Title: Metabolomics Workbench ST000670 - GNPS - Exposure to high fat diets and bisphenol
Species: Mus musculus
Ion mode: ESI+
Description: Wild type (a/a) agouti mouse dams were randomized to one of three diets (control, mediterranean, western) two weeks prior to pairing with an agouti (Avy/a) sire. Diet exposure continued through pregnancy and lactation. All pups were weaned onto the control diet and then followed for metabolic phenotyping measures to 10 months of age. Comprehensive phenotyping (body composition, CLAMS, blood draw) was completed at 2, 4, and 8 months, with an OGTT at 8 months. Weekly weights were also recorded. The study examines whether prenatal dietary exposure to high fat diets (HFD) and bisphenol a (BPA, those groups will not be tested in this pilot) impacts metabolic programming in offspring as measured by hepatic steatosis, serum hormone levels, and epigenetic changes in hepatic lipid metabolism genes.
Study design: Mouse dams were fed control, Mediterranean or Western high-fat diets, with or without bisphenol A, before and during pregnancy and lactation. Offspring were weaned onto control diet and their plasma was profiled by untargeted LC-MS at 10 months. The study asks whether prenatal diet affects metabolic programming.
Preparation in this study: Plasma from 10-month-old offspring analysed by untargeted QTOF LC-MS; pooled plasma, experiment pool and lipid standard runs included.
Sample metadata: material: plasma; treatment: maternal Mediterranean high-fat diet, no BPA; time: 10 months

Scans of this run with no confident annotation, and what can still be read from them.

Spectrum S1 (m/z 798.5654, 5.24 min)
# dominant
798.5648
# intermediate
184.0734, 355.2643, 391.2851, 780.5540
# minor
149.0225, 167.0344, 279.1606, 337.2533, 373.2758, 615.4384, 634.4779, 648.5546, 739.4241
C44H81NO9P+; most likely C44H80NO9P as [M+H]+. No structure assigned. Likely class: Glycerophospholipids.
Peaks: 149.0225: C8H5O3+; 167.0344: C8H7O4+; 184.0734: C5H15NO4P+; 279.1606: C16H23O4+; 355.2643: C24H35O2+; 373.2758: C24H37O3+; 391.2851: C24H39O4+; 615.4384: C34H64O7P+; 648.5546: C40H74NO5+; 780.5540: C44H79NO8P+ (H2O lost); 798.5648: C44H81NO9P+ (precursor)

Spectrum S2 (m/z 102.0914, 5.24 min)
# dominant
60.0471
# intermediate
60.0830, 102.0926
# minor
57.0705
Best ion formula, uncertain: C5H12NO+.

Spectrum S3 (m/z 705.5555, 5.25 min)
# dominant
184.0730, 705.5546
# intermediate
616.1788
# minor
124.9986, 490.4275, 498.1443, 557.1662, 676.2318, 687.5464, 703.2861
Best ion formula, uncertain: C38H78N2O7P+.
Peaks: 184.0730: C5H15NO4P+; 705.5546: C38H78N2O7P+ (precursor)

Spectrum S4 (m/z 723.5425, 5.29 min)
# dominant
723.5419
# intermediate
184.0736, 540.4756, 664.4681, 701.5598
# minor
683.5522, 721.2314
C39H77N2NaO6P+; most likely C39H77N2O6P as [M+Na]+. No structure assigned. Likely class: Sphingolipids.
Peaks: 664.4681: C36H68NNaO6P+ (C3H9N lost); 723.5419: C39H77N2NaO6P+ (precursor)

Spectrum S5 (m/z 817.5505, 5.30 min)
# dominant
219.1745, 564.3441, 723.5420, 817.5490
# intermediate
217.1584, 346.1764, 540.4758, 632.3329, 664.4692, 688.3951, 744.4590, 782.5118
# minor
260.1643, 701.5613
Best ion formula, uncertain: C48H73N4O7+. This scan alone may not settle the call.
Peaks: 217.1584: C15H21O+; 219.1745: C15H23O+; 260.1643: C16H22NO2+; 346.1764: C18H24N3O4+; 564.3441: C33H46N3O5+; 632.3329: C36H46N3O7+; 688.3951: C40H54N3O7+; 744.4590: C44H62N3O7+ (C4H11N lost); 782.5118: C48H68N3O6+ (H2O + NH3 lost); 817.5490: C48H73N4O7+ (precursor)

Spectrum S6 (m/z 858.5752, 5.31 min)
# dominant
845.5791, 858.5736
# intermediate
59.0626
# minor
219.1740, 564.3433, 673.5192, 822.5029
Best ion formula, uncertain: C50H76N5O7+. Another ion of the same compound would help confirm this.

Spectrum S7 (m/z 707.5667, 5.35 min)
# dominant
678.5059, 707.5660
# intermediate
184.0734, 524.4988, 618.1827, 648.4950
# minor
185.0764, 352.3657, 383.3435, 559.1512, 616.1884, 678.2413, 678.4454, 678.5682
Reads as siloxane background ion. This scan alone may not settle the call.

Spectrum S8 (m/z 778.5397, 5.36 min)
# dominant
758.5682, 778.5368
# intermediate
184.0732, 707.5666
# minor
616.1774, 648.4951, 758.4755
Best ion formula, uncertain: C44H77NO8P+.

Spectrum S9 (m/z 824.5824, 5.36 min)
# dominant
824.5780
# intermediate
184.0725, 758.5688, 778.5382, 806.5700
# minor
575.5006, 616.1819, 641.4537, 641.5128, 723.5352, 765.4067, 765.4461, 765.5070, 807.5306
C46H83NO9P+; most likely C46H82NO9P as [M+H]+. No structure assigned.
Peaks: 184.0725: C5H15NO4P+; 575.5006: C37H67O4+; 641.4537: C36H66O7P+; 758.5688: C42H81NO8P+ (C4H2O lost); 765.5070: C43H74O9P+ (C3H9N lost); 778.5382: C44H77NO8P+ (C2H6O lost); 806.5700: C46H81NO8P+ (H2O lost); 824.5780: C46H83NO9P+ (precursor)

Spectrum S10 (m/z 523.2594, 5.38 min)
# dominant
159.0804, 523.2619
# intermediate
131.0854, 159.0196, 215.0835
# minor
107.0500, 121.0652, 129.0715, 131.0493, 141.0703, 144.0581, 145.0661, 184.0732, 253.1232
Small ions: 141.0703 C11H9+, 131.0854 C10H11+, 107.0500 C7H7O+. No formula scored well. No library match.

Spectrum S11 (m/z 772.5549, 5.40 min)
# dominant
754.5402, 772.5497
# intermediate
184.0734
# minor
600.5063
A weak lead: PC 34:3;O, C42H78NO9P, [M+H]+. This scan alone may not settle the call.
Peaks: 184.0734: C5H15NO4P+; 754.5402: C42H77NO8P+ (H2O lost); 772.5497: C42H79NO9P+ (precursor)

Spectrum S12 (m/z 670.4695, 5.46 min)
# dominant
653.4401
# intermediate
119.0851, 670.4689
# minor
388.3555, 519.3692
C40H64NO7+; most likely C40H60O7 as [M+NH4]+. No structure assigned.
Peaks: 119.0851: C9H11+; 519.3692: C31H51O6+; 653.4401: C40H61O7+ (NH3 lost); 670.4689: C40H64NO7+ (precursor)
Possible structures for C40H60O7 [M+NH4]+ (probability): CCCCCCCCCCCCCCCCCC(=O)OCC(O)C1OC(c2ccc(C)cc2)OC2COC(c3ccc(C)cc3)OC21 0.30; CCCCCCCCCCCCCCCCCC(=O)OCC(O)C1OC(c2ccc(C)c(C)c2)OC2COC(c3ccccc3)OC21 (in silico) 0.03; CCCCCCCCCCCCCCCC(=O)OCC(O)C1OC(c2ccc(CC)cc2)OC2COC(c3ccc(CC)cc3)OC21 (in silico) 0.03; not listed 0.64

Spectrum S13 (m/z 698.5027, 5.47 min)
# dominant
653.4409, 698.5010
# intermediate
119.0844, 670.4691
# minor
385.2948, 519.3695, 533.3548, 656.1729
Precursor loses C2H4 to 670.4691, C2H7N to 653.4409. No formula scored well. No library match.

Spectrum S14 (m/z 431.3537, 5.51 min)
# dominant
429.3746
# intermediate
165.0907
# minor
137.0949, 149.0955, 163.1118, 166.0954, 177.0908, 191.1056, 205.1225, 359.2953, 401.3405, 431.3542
Best ion formula, uncertain: C28H47O3+. This scan alone may not settle the call. Some main peaks are unassigned, so the spectrum may be mixed.

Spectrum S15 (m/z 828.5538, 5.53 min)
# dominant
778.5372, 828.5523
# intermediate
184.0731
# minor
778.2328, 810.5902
Best ion formula, uncertain: C48H79NO8P+.
Peaks: 184.0731: C5H15NO4P+; 778.5372: C44H77NO8P+ (C4H2 lost); 828.5523: C48H79NO8P+ (precursor)
